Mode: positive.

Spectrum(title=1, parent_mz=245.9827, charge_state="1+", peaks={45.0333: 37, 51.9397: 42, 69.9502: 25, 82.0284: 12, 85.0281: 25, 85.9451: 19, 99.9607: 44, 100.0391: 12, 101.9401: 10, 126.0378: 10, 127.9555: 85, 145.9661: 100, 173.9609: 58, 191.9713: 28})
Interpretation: Likely inorganic or metal-containing ion. (p = 0.80). It comes off at 6.3 min. Energy setting: 35.

Spectrum(title=2, parent_mz=131.1179, charge_state="1+", peaks={43.0178: (16, "C2H3O+"), 45.9734: 8, 49.0629: 10, 59.0915: 9, 69.0697: (11, "C5H9+"), 71.0683: 12, 72.0805: (78, "C4H10N+"), 84.0805: (27, "C5H10N+"), 85.0838: 100, 86.0960: (19, "C5H12N+"), 95.0485: 9, 114.0909: (42, "C6H12NO+"), 131.1175: (12, "C6H15N2O+ precursor")})
Interpretation: The ion is C6H15N2O+. Another ion of the same compound would help confirm this. (p = 0.93). It comes off at 6.8 min. Energy setting: 35.

Spectrum(title=3, parent_mz=132.1019, charge_state="1+", peaks={41.0384: (9, "C3H5+"), 44.0493: (22, "C2H6N+"), 57.0570: 3, 69.0696: (24, "C5H9+"), 86.0961: (100, "C5H12N+")})
Interpretation: Likely Leucine, CC(C)CC(N)C(=O)O or a close isomer (C6H13NO2, [M+H]+). Likely class: Carboxylic acids and derivatives. (p = 0.78). It comes off at 6.8 min. Energy setting: 35.
Structure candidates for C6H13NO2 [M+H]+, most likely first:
Leucine, CC(C)CC(N)C(=O)O: 0.41
other: 0.59

Spectrum(title=4, parent_mz=309.1787, charge_state="1+", peaks={100.1118: 3, 166.0837: (100, "C7H13NNaO2+"), 309.1790: (3, "C14H26N2NaO4+ precursor")})
Interpretation: Tentative composition C14H26N2NaO4+. Another ion of the same compound would help confirm this. (p = 0.82). It comes off at 6.6 min. Energy setting: 35.

Spectrum(title=5, parent_mz=130.0862, charge_state="1+", peaks={42.0337: (5, "C2H4N+"), 82.0648: 3, 84.0805: (100, "C5H10N+"), 130.0858: (7, "C6H12NO2+ precursor")})
Interpretation: Likely formula C6H11NO2 ([M+H]+, ion C6H12NO2+). (p = 0.77). It comes off at 6.7 min. Energy setting: 35.
Structure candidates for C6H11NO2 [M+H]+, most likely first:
Pipecolic acid, O=C(O)C1CCCCN1: 0.10
other: 0.90

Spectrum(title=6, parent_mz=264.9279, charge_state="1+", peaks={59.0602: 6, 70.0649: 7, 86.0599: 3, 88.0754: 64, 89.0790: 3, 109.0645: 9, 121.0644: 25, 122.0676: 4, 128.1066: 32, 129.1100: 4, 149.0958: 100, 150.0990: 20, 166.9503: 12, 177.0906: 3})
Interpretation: Neutral losses: H3PO4 to 166.9503. By mass alone: 59.0602 C2H7N2+. No confident formula. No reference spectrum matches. It comes off at 6.9 min. Energy setting: 35.

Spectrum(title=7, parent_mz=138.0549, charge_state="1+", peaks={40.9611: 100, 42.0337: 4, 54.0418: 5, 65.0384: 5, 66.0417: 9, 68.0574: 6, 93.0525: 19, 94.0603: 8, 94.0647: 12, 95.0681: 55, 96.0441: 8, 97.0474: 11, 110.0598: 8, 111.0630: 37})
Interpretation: The ion is C7H8NO2+. This scan alone may not settle the call. Some main peaks are unassigned, so the spectrum may be mixed. It comes off at 7.0 min. Energy setting: 35.

Spectrum(title=8, parent_mz=287.1967, charge_state="1+", peaks={144.1015: (100, "C7H14NO2+"), 145.1049: 89})
Interpretation: Tentative composition C14H27N2O4+. (p = 0.52). It comes off at 6.6 min. Energy setting: 35.

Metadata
Sample origin: Homo sapiens
Acquired on: Thermo Orbitrap Fusion Lumos Tribrid
Material: bone marrow serum
Treatment: CD19 CAR T cell therapy
Method: HILIC positive
Clinical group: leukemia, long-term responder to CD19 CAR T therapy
Time: day 28 after CAR T infusion
Sample metadata: outcome: Long-term responders
Data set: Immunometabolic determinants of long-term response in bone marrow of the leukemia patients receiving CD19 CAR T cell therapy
